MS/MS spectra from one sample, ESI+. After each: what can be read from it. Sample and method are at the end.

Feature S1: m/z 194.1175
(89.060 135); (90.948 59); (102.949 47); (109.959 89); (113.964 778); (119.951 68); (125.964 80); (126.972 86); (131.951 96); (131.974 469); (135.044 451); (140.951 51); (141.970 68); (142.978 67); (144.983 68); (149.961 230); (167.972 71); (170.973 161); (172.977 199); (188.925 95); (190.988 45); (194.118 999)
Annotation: Tentative composition C11H16NO2+. Some main peaks are unassigned, so the spectrum may be mixed. tR 8.0 min.

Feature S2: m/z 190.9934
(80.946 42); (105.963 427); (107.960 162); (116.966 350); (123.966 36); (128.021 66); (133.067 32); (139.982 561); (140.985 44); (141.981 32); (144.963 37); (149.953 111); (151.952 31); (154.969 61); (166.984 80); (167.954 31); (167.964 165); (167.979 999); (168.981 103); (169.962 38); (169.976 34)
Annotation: Likely inorganic or metal-containing ion. Confidence 0.80. tR 8.0 min.

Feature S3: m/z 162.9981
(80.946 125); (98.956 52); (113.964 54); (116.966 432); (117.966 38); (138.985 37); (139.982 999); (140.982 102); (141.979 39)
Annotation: Likely inorganic or metal-containing ion. Confidence 0.80. tR 8.1 min.

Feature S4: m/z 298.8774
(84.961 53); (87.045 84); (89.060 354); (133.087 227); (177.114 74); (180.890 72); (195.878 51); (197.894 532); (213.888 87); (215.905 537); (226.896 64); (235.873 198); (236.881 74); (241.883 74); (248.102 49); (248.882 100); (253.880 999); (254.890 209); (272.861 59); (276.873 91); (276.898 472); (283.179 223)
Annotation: Likely inorganic or metal-containing ion. Confidence 0.80. tR 8.1 min.

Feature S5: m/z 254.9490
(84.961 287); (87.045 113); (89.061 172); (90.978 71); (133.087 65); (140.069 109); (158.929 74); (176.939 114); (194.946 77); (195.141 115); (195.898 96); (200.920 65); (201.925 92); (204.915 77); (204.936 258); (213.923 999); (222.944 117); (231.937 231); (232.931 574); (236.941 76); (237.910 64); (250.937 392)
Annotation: Likely inorganic or metal-containing ion. Confidence 0.80. tR 8.1 min.

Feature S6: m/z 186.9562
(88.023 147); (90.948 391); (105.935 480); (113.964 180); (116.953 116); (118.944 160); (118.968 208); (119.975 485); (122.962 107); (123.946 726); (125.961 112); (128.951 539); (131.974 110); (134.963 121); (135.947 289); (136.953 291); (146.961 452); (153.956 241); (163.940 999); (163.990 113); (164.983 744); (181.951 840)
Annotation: Likely inorganic or metal-containing ion. Confidence 0.80. tR 8.1 min.

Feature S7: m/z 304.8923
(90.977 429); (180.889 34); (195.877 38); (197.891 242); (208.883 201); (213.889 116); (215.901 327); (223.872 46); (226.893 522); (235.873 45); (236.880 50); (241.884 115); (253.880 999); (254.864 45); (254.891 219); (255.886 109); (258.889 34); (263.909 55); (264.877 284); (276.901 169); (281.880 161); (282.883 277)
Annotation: Likely inorganic or metal-containing ion. Confidence 0.80. tR 8.2 min.

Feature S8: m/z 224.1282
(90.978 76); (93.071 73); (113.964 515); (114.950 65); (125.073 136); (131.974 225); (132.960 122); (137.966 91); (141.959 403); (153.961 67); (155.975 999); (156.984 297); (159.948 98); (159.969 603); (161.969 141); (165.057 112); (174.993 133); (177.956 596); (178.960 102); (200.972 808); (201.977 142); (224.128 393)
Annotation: Tentative composition C12H18NO3+. This spectrum alone may not be enough to confirm it. Some main peaks are unassigned, so the spectrum may be mixed. tR 8.2 min.

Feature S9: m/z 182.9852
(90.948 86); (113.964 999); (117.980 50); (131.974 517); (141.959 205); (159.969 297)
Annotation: Likely inorganic or metal-containing ion. Confidence 0.80. tR 8.2 min.

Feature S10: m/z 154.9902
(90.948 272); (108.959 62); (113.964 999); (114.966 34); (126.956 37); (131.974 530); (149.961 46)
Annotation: Likely inorganic or metal-containing ion. Confidence 0.80. tR 8.3 min.

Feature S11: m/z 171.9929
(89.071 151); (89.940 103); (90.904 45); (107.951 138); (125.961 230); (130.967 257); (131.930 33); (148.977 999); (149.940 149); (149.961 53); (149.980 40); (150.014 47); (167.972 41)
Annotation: Likely inorganic or metal-containing ion. Confidence 0.80. tR 8.4 min.

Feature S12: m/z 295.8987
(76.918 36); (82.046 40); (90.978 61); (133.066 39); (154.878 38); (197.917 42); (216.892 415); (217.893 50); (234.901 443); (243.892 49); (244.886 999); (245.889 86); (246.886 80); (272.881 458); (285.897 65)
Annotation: Likely inorganic or metal-containing ion. Confidence 0.80. tR 8.4 min.

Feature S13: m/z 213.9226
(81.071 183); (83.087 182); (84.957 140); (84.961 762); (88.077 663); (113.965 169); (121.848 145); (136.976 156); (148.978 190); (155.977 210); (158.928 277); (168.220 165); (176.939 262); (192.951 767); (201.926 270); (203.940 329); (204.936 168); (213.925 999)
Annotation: Likely inorganic or metal-containing ion. Confidence 0.80. tR 8.4 min.

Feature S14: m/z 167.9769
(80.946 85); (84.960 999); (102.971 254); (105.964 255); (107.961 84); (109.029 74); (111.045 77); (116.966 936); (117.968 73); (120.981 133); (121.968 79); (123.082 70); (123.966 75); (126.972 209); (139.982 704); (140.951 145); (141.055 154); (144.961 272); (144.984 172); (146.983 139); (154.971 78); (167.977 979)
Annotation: Likely inorganic or metal-containing ion. Confidence 0.80. tR 8.4 min.

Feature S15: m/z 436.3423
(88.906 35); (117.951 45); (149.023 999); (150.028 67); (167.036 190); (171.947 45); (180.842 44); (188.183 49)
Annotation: C26H46NO4+; most likely C26H42O4 as [M+NH4]+. No structure assigned. Class: Benzene and substituted derivatives. Confidence 0.83. tR 8.5 min.
Ranked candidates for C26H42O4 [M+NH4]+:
- Dinonyl phthalate, CCCCCCCCCOC(=O)c1ccccc1C(=O)OCCCCCCCCC (0.10)
- dinonan-2-yl benzene-1,3-dicarboxylate, CCCCCCCC(C)OC(=O)c1cccc(C(=O)OC(C)CCCCCCC)c1 (0.03)
- Di(2,6-dimethyl-4-heptyl) phthalate, CC(C)CC(CC(C)C)OC(=O)c1ccccc1C(=O)OC(CC(C)C)CC(C)C (0.03)
- other (0.84)
Peak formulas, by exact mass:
- 149.023: C8H5O3+

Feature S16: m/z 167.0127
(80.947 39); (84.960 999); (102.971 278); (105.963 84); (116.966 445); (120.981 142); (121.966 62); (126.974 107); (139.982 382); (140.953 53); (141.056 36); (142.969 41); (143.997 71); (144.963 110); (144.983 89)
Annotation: Likely inorganic or metal-containing ion. Confidence 0.80. tR 8.5 min.

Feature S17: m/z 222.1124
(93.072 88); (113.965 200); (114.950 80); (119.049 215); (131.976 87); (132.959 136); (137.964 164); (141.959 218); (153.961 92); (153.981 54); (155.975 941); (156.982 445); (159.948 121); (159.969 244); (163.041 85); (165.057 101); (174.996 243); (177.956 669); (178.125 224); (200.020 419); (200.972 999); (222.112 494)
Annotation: Tentative composition C12H16NO3+. This spectrum alone may not be enough to confirm it. Some main peaks are unassigned, so the spectrum may be mixed. tR 8.5 min.

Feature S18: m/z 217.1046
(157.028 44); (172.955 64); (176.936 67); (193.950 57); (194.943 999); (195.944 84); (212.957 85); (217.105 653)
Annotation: Likely inorganic or metal-containing ion. Confidence 0.80. tR 8.6 min.

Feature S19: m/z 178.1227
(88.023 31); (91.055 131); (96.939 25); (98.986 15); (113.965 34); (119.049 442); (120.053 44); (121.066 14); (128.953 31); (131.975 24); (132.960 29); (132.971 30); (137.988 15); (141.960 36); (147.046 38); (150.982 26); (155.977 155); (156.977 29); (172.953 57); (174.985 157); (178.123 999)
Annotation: Tentative composition C11H16NO+. Confidence 0.87. tR 8.6 min.
Peak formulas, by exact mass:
- 178.123: C11H16NO+ (precursor)
- 119.049: C8H7O+ loss of C3H9N
- 91.055: C7H7+ loss of C4H9NO

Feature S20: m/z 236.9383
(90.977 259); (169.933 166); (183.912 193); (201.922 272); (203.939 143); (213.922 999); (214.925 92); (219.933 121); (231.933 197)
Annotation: Likely inorganic or metal-containing ion. Confidence 0.80. tR 8.6 min.

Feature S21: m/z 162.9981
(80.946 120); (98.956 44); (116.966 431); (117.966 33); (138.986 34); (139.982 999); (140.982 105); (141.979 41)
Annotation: Likely inorganic or metal-containing ion. Confidence 0.80. tR 8.6 min.

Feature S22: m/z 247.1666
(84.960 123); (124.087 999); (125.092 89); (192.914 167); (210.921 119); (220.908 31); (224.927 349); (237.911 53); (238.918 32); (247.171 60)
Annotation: Tentative composition C12H19N6+. Confidence 0.68. tR 8.6 min.
Peak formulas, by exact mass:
- 124.087: C6H10N3+

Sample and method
Source: Homo sapiens
MS platform: Q Exactive
Preparation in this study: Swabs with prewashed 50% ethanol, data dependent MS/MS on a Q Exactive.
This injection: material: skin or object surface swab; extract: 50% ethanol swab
Title: MS Group 4 Person 4.1 through 4.4
